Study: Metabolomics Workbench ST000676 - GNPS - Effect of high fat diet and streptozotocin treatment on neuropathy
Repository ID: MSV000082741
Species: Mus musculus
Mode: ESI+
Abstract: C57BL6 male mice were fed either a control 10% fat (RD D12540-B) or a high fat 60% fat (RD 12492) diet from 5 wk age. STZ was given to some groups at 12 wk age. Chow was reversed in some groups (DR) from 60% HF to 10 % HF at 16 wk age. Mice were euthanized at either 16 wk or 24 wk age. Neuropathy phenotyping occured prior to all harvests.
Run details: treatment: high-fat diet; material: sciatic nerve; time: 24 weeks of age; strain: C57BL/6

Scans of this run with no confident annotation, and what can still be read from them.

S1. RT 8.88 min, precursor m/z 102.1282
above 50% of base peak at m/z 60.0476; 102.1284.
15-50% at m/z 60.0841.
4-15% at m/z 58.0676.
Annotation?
Ion formula probably C6H16N+. Much of the strong signal is not assigned to this ion.

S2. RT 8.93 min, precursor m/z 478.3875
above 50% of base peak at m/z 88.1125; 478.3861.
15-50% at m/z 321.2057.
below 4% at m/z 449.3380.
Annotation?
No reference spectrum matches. Tentative formulas, best first: C29H52NO4+ 0.72. Assuming C29H52NO4+: fragment formulas: 321.2057 C19H29O4+, 88.1125 C5H14N+.

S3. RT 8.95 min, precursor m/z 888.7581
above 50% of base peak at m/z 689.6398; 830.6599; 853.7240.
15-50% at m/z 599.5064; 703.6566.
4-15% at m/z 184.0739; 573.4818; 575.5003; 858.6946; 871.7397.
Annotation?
Ion formula probably C55H100NO7+. The selected precursor is its M+2 isotope peak.

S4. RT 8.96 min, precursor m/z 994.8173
above 50% of base peak at m/z 308.2951 [C20H38NO+].
15-50% at m/z 310.3110 [C20H40NO+]; 589.5518.
4-15% at m/z 558.5652; 587.5406 [C39H71O3+]; 726.5455 [C41H77NO7P+].
below 4% at m/z 137.0704; 282.2739; 858.7030.
Annotation?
C59H113NO8P+; most likely C59H112NO8P as [M+H]+. No structure assigned. Likely class: Glycerophospholipids. (p = 0.85).
Structure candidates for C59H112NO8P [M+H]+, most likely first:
  CCCCCCCCC=CCCCCCCCCOCC(COP(=O)(O)OCCNC(=O)CCCCCCCC=CCCCCCCCC)OC(=O)CCCCCCCC=CCCCCCCCC (0.30)
  not listed (0.70)

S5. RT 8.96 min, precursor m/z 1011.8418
above 50% of base peak at m/z 308.2942 [C20H38NO+]; 994.8227 [C59H113NO8P+ (loss of NH3)].
15-50% at m/z 589.5513 [C34H73N2O5+]; 1011.8504 [C59H116N2O8P+ (precursor)].
4-15% at m/z 310.3106 [C20H40NO+]; 726.5269.
below 4% at m/z 587.5546; 726.5710; 730.5673.
Annotation?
C59H116N2O8P+; most likely C59H112NO8P as [M+NH4]+. No structure assigned. (p = 0.74).
Structure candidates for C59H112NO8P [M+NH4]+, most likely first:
  CCCCCC=CCC=CCCCCCCCC(=O)OC(COCCCCCCCCCCCCCCCCCC)COP(=O)(O)OCCNC(=O)CCCCCCCC=CCCCCCCCC (0.27)
  not listed (0.73)

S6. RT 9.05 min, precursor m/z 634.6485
above 50% of base peak at m/z 634.6493 [C42H84NO2+ (precursor)].
15-50% at m/z 266.2845 [C18H36N+]; 616.6335.
4-15% at m/z 368.3905 [C24H50NO+].
below 4% at m/z 284.2939 [C18H38NO+]; 632.6215.
What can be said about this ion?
Ion formula C42H84NO2+; adduct and structure open. (p = 1.00)

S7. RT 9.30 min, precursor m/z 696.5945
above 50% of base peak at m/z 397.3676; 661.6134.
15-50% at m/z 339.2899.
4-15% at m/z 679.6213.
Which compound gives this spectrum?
Ion formula probably C45H78NO4+. A better scan would help confirm this.

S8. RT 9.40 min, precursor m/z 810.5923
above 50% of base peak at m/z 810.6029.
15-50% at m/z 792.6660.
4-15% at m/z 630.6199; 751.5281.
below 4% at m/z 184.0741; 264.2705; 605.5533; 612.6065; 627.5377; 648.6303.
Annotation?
Ion formula probably C44H86NNaO8P+.

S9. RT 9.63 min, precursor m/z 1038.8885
above 50% of base peak at m/z 1038.8768.
15-50% at m/z 427.3044 [C24H43O6+]; 612.5912 [C38H78NO4+]; 1020.8774 [C62H118NO9+ (loss of H2O)].
4-15% at m/z 577.5165 [C37H69O4+]; 594.5800 [C38H76NO3+]; 620.5930; 638.6038; 640.6229 [C40H82NO4+].
below 4% at m/z 401.2898 [C22H41O6+].
Identity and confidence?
C62H120NO10+; most likely C62H119NO10 as [M+H]+. No structure assigned. (p = 0.92).
Structure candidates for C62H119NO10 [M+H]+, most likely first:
  CCCCCCCCCCCCCC=CC(O)C(COC1OC(CO)C(O)C(O)C1OC(=O)CCCCCCCCCCCCCCC)NC(=O)C(O)CCCCCCCCCCCCCCCCCCCC (0.08)
  CCCCCCCCCCCC=CC(O)C(COC1OC(CO)C(O)C(O)C1OC(=O)CCCCCCCCCCCCCCC)NC(=O)C(O)CCCCCCCCCCCCCCCCCCCCCC (0.05)
  not listed (0.87)

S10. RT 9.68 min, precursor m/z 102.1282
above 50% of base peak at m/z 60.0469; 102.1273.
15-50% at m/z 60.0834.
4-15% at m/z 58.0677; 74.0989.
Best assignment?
Ion formula probably C6H16N+.

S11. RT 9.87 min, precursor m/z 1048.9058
above 50% of base peak at m/z 1030.9011 [C64H120NO8+ (loss of H2O)].
15-50% at m/z 1048.9114 [C64H122NO9+ (precursor)].
4-15% at m/z 264.2696 [C18H34N+]; 586.5938 [C40H76NO+]; 604.6031 [C40H78NO2+]; 612.6099 [C42H78NO+]; 630.6194 [C42H80NO2+].
What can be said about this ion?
Ion formula probably C64H122NO9+. Likely class: Sphingolipids. (p = 0.89)

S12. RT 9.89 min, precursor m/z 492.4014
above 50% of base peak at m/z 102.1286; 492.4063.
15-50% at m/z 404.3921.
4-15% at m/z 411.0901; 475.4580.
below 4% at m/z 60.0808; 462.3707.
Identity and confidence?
Ion formula probably C30H54NO4+. A better scan would help confirm this. (p = 0.76)

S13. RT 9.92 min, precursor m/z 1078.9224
above 50% of base peak at m/z 1060.9099 [C65H122NO9+ (loss of H2O)].
15-50% at m/z 1078.9240 [C65H124NO10+ (precursor)].
4-15% at m/z 616.6005 [C41H78NO2+]; 634.6121 [C41H80NO3+].
Annotation?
C65H124NO10+; most likely C65H123NO10 as [M+H]+. No structure assigned. Likely class: Sphingolipids. (p = 0.97).
Structure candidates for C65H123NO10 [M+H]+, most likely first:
  CCCCCCC=CCCCCCCCCCC(=O)OC1C(OCC(NC(=O)C(O)CCCCCCCCCCCCCCCCCCCCCC)C(O)C=CCCCCCCCCCCCC)OC(CO)C(O)C1O (0.23)
  CCCCCCCCC=CCCCCCCCC(=O)OC1C(OCC(NC(=O)C(O)CCCCCCCCCCCCCCCCCCCCC)C(O)C=CCCCCCCCCCCCCC)OC(CO)C(O)C1O (in silico) (0.03)
  not listed (0.74)

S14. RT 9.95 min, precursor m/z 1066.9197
above 50% of base peak at m/z 640.6224 [C40H82NO4+]; 1048.9100 [C64H122NO9+ (loss of H2O)]; 1066.9164 [C64H124NO10+ (precursor)].
15-50% at m/z 622.6115 [C40H80NO3+]; 648.6283 [C42H82NO3+].
4-15% at m/z 620.5963 [C40H78NO3+]; 630.6163 [C42H80NO2+]; 638.6025; 666.6377 [C42H84NO4+]; 668.6522.
Which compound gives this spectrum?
Tentatively CCCCCCCCCCCC=CC(O)C(COC1OC(CO)C(O)C(O)C1OC(=O)CCCCCCCCCCCCCCC)NC(=O)C(O)CCCCCCCCCCCCCCCCCCCCCCCC or a related isomer (C64H123NO10, [M+H]+). Likely class: Sphingolipids. (p = 0.52)

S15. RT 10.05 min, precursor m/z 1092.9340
above 50% of base peak at m/z 1074.9233 [C66H124NO9+ (loss of H2O)].
15-50% at m/z 630.6177 [C42H80NO2+]; 648.6282 [C42H82NO3+]; 1092.9336 [C66H126NO10+ (precursor)].
below 4% at m/z 264.2692; 632.6334.
Best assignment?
C66H126NO10+; most likely C66H125NO10 as [M+H]+. No structure assigned. Likely class: Sphingolipids. (p = 0.99).
Structure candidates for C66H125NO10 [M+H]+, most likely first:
  CCCCCCC=CCCCCCCCCCC(=O)OC1C(OCC(NC(=O)C(O)CCCCCCCCCCCCCCCCCCCCCC)C(O)C=CCCCCCCCCCCCCC)OC(CO)C(O)C1O (0.15)
  not listed (0.85)

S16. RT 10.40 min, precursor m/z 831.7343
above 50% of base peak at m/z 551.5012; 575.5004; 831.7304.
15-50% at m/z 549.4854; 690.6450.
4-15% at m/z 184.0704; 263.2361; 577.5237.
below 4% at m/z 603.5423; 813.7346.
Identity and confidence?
Ion formula probably C53H97O6+. The selected precursor is its M+2 isotope peak.

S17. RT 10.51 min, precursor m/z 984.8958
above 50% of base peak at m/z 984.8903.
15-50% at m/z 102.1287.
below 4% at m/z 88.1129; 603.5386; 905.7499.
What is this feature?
Ion formula probably C63H118NO6+. (p = 0.87)

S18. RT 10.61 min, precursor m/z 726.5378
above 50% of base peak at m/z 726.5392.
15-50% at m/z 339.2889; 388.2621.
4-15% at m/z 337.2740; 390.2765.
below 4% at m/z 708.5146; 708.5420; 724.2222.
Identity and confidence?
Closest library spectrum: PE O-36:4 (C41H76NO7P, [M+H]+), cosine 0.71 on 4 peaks; too weak to name it. No confident formula.

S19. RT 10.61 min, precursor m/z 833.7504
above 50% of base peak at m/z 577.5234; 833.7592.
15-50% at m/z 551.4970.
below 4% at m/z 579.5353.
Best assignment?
Ion formula probably C53H99O6+. The selected precursor is its M+2 isotope peak.

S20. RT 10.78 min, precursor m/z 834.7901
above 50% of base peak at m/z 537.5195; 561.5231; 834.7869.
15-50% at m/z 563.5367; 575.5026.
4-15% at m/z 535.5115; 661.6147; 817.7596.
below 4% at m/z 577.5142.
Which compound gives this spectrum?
Ion formula C53H104NO5+; adduct and structure open. A better scan would help confirm this.

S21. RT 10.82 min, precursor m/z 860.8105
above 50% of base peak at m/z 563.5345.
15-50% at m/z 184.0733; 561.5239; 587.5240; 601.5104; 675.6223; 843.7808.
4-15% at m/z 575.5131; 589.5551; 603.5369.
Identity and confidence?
Ion formula C55H106NO5+; adduct and structure open.

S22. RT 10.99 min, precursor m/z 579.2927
above 50% of base peak at m/z 301.1408 [C16H22NaO4+].
15-50% at m/z 579.2903 [C32H44NaO8+ (precursor)].
Best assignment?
Ion formula C32H44NaO8+; adduct and structure open. A better scan would help confirm this. (p = 0.92)

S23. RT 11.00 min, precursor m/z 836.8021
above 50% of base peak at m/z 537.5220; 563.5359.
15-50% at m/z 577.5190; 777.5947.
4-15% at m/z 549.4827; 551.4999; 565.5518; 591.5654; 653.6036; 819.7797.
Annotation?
Ion formula C53H106NO5+; adduct and structure open. A better scan would help confirm this.

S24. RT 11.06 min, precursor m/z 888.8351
above 50% of base peak at m/z 589.5406 [C38H71NO3+•]; 591.5678.
15-50% at m/z 601.5165; 603.5342 [C39H71O4+]; 703.6595 [C46H87O4+]; 871.8081 [C57H107O5+ (loss of NH3)].
4-15% at m/z 184.0721; 587.5324; 593.5872 [C39H77O3+]; 615.5687 [C41H75O3+].
Best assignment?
Ion formula C57H110NO5+; adduct and structure open. Likely class: Glycerolipids. A better scan would help confirm this. (p = 0.96)

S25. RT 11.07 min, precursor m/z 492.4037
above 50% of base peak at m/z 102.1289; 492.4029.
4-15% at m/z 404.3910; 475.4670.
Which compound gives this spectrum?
Ion formula probably C30H54NO4+. A better scan would help confirm this.

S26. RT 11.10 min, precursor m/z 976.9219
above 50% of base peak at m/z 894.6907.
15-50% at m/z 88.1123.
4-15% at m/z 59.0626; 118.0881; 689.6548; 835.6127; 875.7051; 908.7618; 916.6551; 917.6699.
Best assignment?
Ion formula probably C62H122NO6+. A better scan would help confirm this.

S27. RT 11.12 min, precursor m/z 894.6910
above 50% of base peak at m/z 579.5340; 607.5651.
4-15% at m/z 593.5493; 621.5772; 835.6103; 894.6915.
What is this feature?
Probably PC 42:1, C50H98NO8P, as [M+Na]+. (p = 0.73)

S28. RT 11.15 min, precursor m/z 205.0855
above 50% of base peak at m/z 149.0229 [C8H5O3+ (loss of C4H8)].
4-15% at m/z 121.0304; 163.9685; 169.9660.
below 4% at m/z 122.9419.
What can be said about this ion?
[M+H-H2O]+ of C12H14O4; probably Monobutyl phthalate, CCCCOC(=O)c1ccccc1C(=O)O or a near isomer. Likely class: Benzene and substituted derivatives. (p = 0.83).
Structure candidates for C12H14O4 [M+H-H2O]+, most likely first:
  Monobutyl phthalate, CCCCOC(=O)c1ccccc1C(=O)O (0.40)
  not listed (0.60)

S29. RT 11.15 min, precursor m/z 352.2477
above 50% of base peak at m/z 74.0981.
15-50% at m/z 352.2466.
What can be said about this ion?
Ion formula C20H34NO4+; adduct and structure open. A better scan would help confirm this.

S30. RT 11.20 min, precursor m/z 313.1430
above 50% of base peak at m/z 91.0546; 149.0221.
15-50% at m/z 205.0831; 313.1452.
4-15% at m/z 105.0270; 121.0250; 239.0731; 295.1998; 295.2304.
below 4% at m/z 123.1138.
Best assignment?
Ion formula C19H21O4+; adduct and structure open. A better scan would help confirm this.

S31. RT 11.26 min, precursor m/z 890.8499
above 50% of base peak at m/z 591.5566; 593.5853 [C39H77O3+]; 617.5832.
15-50% at m/z 575.4988; 603.5323; 873.8230.
4-15% at m/z 577.5154; 589.5524; 619.6005 [C41H79O3+]; 803.5526.
Best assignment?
Ion formula probably C57H112NO5+. Likely class: Glycerolipids. A better scan would help confirm this. (p = 0.78)

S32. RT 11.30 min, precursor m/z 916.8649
above 50% of base peak at m/z 617.5767 [C40H75NO3+•]; 619.6017 [C41H79O3+].
15-50% at m/z 601.5170; 603.5317; 899.8404 [C59H111O5+ (loss of NH3)].
4-15% at m/z 59.0626; 643.5947; 829.5828; 858.6815; 858.7087.
Which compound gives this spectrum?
Ion formula probably C59H114NO5+. A better scan would help confirm this. (p = 0.87)

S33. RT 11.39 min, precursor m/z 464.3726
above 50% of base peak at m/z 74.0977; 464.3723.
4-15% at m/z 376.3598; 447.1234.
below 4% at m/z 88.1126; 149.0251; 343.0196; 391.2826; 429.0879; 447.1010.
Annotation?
Ion formula probably C28H50NO4+. A better scan would help confirm this.

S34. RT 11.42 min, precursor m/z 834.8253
above 50% of base peak at m/z 561.5591 [C38H73O2+]; 834.8267 [C54H108NO4+ (precursor)].
15-50% at m/z 535.5438 [C36H71O2+].
4-15% at m/z 563.5756 [C38H75O2+]; 747.4884.
below 4% at m/z 661.6168; 775.5740; 817.8015 [C54H105O4+ (loss of NH3)].
What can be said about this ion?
Ion formula probably C54H108NO4+. Likely class: Fatty Acyls. (p = 0.63)
